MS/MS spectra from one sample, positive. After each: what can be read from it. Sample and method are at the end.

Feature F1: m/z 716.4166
ion at 135.0806, 1.00 C9H11O+; ion at 575.5041, 0.35; ion at 325.1802, 0.31 C21H25O3+; ion at 191.1069, 0.30 C12H15O2+; ion at 265.1799, 0.18 C16H25O3+; ion at 173.0963, 0.16 C12H13O+; ion at 475.2481, 0.11 C30H35O5+; ion at 419.2223, 0.11 C27H31O4+; ion at 133.0650, 0.09 C9H9O+; ion at 549.3210, 0.07 C34H45O6+; ion at 457.2386, 0.06 C30H33O4+; ion at 327.1960, 0.06 C21H27O3+; ion at 131.1068, 0.05 C7H15O2+; ion at 147.0808, 0.04 C10H11O+
ID: [M+NH4]+ of C43H54O8; a weak lead is CCCCOCC(O)COc1ccc(C(C)(C)c2ccc(OCC(O)COc3ccc(C(C)(C)c4ccc(OCC5CO5)cc4)cc3)cc2)cc1 or something close to it. Class: Benzene and substituted derivatives. Confidence 0.51. RT = 464 s.
Possible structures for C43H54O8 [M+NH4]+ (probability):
CCCCOCC(O)COc1ccc(C(C)(C)c2ccc(OCC(O)COc3ccc(C(C)(C)c4ccc(OCC5CO5)cc4)cc3)cc2)cc1: 0.37
CC(C)COCC(O)COc1ccc(C(C)(C)c2ccc(OCC(O)COc3ccc(C(C)(C)c4ccc(OCC5CO5)cc4)cc3)cc2)cc1: 0.15
something else: 0.48

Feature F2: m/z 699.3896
ion at 135.0806, 1.00 C9H11O+; ion at 133.0650, 0.56 C9H9O+; ion at 325.1800, 0.46 C21H25O3+; ion at 173.0963, 0.22 C12H13O+; ion at 457.2374, 0.11 C30H33O4+; ion at 107.0496, 0.10 C7H7O+; ion at 191.1069, 0.09 C12H15O2+; ion at 209.1171, 0.08 C12H17O3+; ion at 147.0807, 0.07 C10H11O+; ion at 327.1956, 0.05 C21H27O3+; ion at 105.0703, 0.05 C8H9+; ion at 175.1121, 0.04 C12H15O+; ion at 285.1490, 0.04 C18H21O3+
ID: [M+H]+ of C43H54O8; a weak lead is CCCCOCC(O)COc1ccc(C(C)(C)c2ccc(OCC(O)COc3ccc(C(C)(C)c4ccc(OCC5CO5)cc4)cc3)cc2)cc1 or something close to it. Class: Benzene and substituted derivatives. Confidence 0.52. RT = 465 s.
Possible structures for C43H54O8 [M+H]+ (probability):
CCCCOCC(O)COc1ccc(C(C)(C)c2ccc(OCC(O)COc3ccc(C(C)(C)c4ccc(OCC5CO5)cc4)cc3)cc2)cc1: 0.40
CC(C)COCC(O)COc1ccc(C(C)(C)c2ccc(OCC(O)COc3ccc(C(C)(C)c4ccc(OCC5CO5)cc4)cc3)cc2)cc1: 0.12
something else: 0.48

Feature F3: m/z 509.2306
ion at 113.0002, 1.00 CH6O4P+; ion at 191.1068, 0.76 C12H15O2+; ion at 161.0960, 0.21 C11H13O+; ion at 169.0627, 0.13 C5H14O4P+; ion at 173.0959, 0.10 C12H13O+; ion at 135.0807, 0.05 C9H11O+
ID: Ion formula probably C26H38O8P+. Confidence 0.57. RT = 466 s

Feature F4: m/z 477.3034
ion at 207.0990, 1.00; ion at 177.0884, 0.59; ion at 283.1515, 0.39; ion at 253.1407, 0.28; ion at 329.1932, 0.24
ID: No confident formula. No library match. RT = 467 s

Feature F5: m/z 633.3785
ion at 435.3258, 1.00 C30H43O2+; ion at 163.0390, 0.79 C9H7O3+; ion at 407.3309, 0.53 C29H43O+; ion at 201.1638, 0.38 C15H21+; ion at 181.0496, 0.36 C9H9O4+; ion at 389.3201, 0.35 C29H41+; ion at 189.1639, 0.26 C14H21+; ion at 219.1744, 0.20 C15H23O+; ion at 187.1482, 0.20 C14H19+; ion at 247.1694, 0.15 C16H23O2+; ion at 205.1588, 0.14 C14H21O+; ion at 175.1482, 0.13 C13H19+; ion at 453.3363, 0.12 C30H45O3+; ion at 409.3080, 0.12; ion at 177.1639, 0.09 C13H21+; ion at 149.1326, 0.07 C11H17+; ion at 203.1797, 0.07 C15H23+; ion at 163.1483, 0.07 C12H19+; ion at 215.1794, 0.06 C16H23+; ion at 121.1014, 0.06 C9H13+; ion at 199.1485, 0.05 C15H19+; ion at 95.0860, 0.05 C7H11+; ion at 119.0858, 0.05 C9H11+; ion at 235.1692, 0.05 C15H23O2+; ion at 145.1013, 0.05 C11H13+; ion at 159.1168, 0.05 C12H15+; ion at 213.1638, 0.05 C16H21+; ion at 191.1800, 0.05 C14H23+
ID: C39H53O7+; most likely C39H52O7 as [M+H]+. No structure assigned. Class: Prenol lipids. A better scan would help confirm this. Confidence 0.89. RT = 468 s

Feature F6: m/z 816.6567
ion at 636.5928, 1.00 C40H78NO4+; ion at 280.2636, 0.38 C18H34NO+; ion at 60.0453, 0.29 C2H6NO+; ion at 262.2531, 0.28 C18H32N+; ion at 654.6010, 0.24 C40H80NO5+; ion at 184.0735, 0.21 C9H12O4+•; ion at 618.5787, 0.21; ion at 298.2741, 0.15 C18H36NO2+; ion at 263.2367, 0.11 C18H31O+; ion at 356.3535, 0.07 C22H46NO2+; ion at 245.2259, 0.07 C18H29+; ion at 600.5740, 0.05; ion at 398.3637, 0.05 C24H48NO3+
ID: Tentatively the lipid HexCer 40:1;O4 (C46H89NO10, [M+H]+). Confidence 0.66. RT = 470 s

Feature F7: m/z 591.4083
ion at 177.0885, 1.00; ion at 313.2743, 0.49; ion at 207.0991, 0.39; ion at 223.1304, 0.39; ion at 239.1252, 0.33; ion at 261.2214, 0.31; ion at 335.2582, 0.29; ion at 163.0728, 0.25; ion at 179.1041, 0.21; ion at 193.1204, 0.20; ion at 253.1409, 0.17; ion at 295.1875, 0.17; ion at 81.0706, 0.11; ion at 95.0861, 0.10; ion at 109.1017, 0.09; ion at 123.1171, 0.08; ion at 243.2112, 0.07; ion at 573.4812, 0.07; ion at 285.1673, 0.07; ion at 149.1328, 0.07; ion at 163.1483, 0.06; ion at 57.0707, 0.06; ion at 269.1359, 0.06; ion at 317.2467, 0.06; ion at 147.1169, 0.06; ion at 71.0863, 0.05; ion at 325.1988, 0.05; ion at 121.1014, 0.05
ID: Low-mass fragments fit 163.1483 C12H19+, 149.1328 C11H17+, 147.1169 C11H15+, 123.1171 C9H15+, 121.1014 C9H13+, 109.1017 C8H13+, 95.0861 C7H11+, 81.0706 C6H9+, 71.0863 C5H11+, 57.0707 C4H9+. No confident formula. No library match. RT = 471 s

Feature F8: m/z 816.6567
ion at 636.5929, 1.00 C40H78NO4+; ion at 280.2637, 0.40 C18H34NO+; ion at 60.0452, 0.33 C2H6NO+; ion at 262.2531, 0.29 C18H32N+; ion at 654.6052, 0.29 C40H80NO5+; ion at 618.5825, 0.24 C40H76NO3+; ion at 298.2742, 0.16 C18H36NO2+; ion at 184.0737, 0.15 C9H12O4+•; ion at 356.3520, 0.10 C22H46NO2+; ion at 263.2368, 0.08 C18H31O+; ion at 600.5715, 0.06
ID: Tentatively the lipid HexCer 40:1;O4 (C46H89NO10, [M+H]+). Confidence 0.66. RT = 473 s

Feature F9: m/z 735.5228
ion at 223.1303, 1.00; ion at 177.0884, 0.78; ion at 193.1198, 0.65; ion at 253.1407, 0.33; ion at 269.1721, 0.23 C13H26NaO4+; ion at 207.0991, 0.20; ion at 239.1618, 0.08 C12H24NaO3+; ion at 184.0734, 0.07; ion at 131.1069, 0.05 C7H15O2+; ion at 59.0499, 0.05 C3H7O+
ID: C37H76NaO12+; most likely C37H76O12 as [M+Na]+. No structure assigned. This ion alone may not settle the call. Confidence 0.78. RT = 473 s

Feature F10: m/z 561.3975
ion at 177.0885, 1.00; ion at 207.0991, 0.52; ion at 295.1880, 0.28; ion at 223.1304, 0.28; ion at 371.2404, 0.25 C18H36NaO6+; ion at 253.1406, 0.23; ion at 325.1984, 0.17; ion at 193.1197, 0.17; ion at 413.2864, 0.07 C21H42NaO6+
ID: C28H58NaO9+; most likely C28H58O9 as [M+Na]+. No structure assigned. Class: Organooxygen compounds. This ion alone may not settle the call. Confidence 0.85. RT = 474 s

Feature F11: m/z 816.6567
ion at 636.5928, 1.00 C40H78NO4+; ion at 280.2637, 0.34 C18H34NO+; ion at 262.2534, 0.33 C18H32N+; ion at 60.0452, 0.31 C2H6NO+; ion at 654.6020, 0.27 C40H80NO5+; ion at 618.5825, 0.24 C40H76NO3+; ion at 298.2740, 0.18 C18H36NO2+; ion at 184.0733, 0.16 C9H12O4+•; ion at 263.2373, 0.09 C18H31O+; ion at 245.2259, 0.07 C18H29+; ion at 356.3517, 0.07 C22H46NO2+; ion at 600.5748, 0.05
ID: Tentatively the lipid HexCer 40:1;O4 (C46H89NO10, [M+H]+). Confidence 0.67. RT = 474 s

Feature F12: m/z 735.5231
ion at 223.1303, 1.00; ion at 177.0885, 0.77; ion at 193.1198, 0.68; ion at 253.1408, 0.32; ion at 207.0991, 0.21; ion at 269.1720, 0.19 C13H26NaO4+; ion at 131.1067, 0.06 C7H15O2+; ion at 239.1621, 0.06 C12H24NaO3+; ion at 59.0500, 0.04 C3H7O+
ID: C37H76NaO12+; most likely C37H76O12 as [M+Na]+. No structure assigned. This ion alone may not settle the call. Confidence 0.75. RT = 474 s

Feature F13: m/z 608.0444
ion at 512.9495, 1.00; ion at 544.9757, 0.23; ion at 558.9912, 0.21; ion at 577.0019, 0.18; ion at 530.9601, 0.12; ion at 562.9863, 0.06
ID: Reads as inorganic or metal-containing ion. Confidence 0.80. RT = 475 s

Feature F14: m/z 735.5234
ion at 223.1303, 1.00; ion at 177.0885, 0.79; ion at 193.1198, 0.72; ion at 253.1409, 0.31; ion at 207.0991, 0.22; ion at 269.1721, 0.21 C13H26NaO4+; ion at 131.1069, 0.06 C7H15O2+; ion at 239.1618, 0.06 C12H24NaO3+; ion at 59.0500, 0.05 C3H7O+
ID: Ion formula probably C37H76NaO12+. This ion alone may not settle the call. Confidence 0.68. RT = 476 s

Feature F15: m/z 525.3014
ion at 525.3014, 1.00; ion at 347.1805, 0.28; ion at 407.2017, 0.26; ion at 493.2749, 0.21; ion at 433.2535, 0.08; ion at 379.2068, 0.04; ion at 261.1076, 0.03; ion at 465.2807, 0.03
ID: Mass differences fit CH4O to 493.2749, C2H4O2 to 465.2807. Ranked ion formulas (unconfirmed): C23H45N2O11+, score 0.32; C35H41O4+, score 0.14. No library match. RT = 476 s

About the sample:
Organism: Quercus rubra
Acquired on: Orbitrap Fusion
Run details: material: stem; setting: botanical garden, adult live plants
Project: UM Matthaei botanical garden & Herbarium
